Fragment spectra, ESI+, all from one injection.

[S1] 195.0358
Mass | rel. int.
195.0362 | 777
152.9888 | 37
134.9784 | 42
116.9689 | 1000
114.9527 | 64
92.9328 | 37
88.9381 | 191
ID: Likely inorganic or metal-containing ion. Confidence 0.80. RT 7.1 min.

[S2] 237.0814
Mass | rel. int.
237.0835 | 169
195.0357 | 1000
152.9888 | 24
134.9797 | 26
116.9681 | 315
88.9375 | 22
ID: Reads as calcium adduct ion (CaC8H21O3S+). Confidence 0.93. RT 7.1 min.

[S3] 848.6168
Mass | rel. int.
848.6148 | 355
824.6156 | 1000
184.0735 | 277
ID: Tentative composition C49H87NO8P+. A better scan would help confirm this. RT 7.1 min.

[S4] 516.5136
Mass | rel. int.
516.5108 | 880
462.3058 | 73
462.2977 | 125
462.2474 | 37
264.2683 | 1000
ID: Tentative composition C35H66NO+. Confidence 0.73. RT 7.1 min.
Annotated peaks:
  264.2683: C18H34N+
  516.5108: precursor

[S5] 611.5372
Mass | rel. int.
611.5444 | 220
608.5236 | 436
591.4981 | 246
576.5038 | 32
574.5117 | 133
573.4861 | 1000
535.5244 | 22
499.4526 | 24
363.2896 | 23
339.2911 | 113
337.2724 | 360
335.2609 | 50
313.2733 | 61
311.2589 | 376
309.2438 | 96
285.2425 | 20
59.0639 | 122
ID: Likely inorganic or metal-containing ion. A better scan would help confirm this. Confidence 0.55. RT 7.2 min.

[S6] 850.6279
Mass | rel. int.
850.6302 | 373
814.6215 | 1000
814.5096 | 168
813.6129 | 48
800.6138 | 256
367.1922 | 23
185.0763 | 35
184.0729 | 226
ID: Tentative composition C49H89NO8P+. A better scan would help confirm this. RT 7.2 min.

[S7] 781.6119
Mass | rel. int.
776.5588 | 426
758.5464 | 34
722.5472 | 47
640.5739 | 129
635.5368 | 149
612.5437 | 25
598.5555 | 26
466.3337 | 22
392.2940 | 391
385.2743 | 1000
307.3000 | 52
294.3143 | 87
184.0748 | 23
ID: Likely the lipid SM 38:1;O2 (C43H87N2O6P, [M+Na]+). A better scan would help confirm this. Confidence 0.74. RT 7.2 min.
Annotated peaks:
  294.3143: C20H40N+
  307.3000: C21H39O+
  640.5739: C37H80NNaO3P+
  722.5472: C40H78NNaO6P+ loss of C3H9N

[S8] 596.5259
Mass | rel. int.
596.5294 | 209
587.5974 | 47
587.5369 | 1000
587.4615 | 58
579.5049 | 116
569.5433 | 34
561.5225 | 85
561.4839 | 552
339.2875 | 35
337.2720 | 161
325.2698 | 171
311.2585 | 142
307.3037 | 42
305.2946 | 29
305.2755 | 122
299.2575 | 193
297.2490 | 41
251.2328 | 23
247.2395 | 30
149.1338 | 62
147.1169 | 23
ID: Tentative composition C36H70NO5+. A better scan would help confirm this. RT 7.2 min.

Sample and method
Species: Rattus norvegicus
Preparation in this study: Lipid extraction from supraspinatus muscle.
Sample: health: rotator cuff tear; time: 30 days after surgery; material: supraspinatus muscle; setting: left shoulder
Project: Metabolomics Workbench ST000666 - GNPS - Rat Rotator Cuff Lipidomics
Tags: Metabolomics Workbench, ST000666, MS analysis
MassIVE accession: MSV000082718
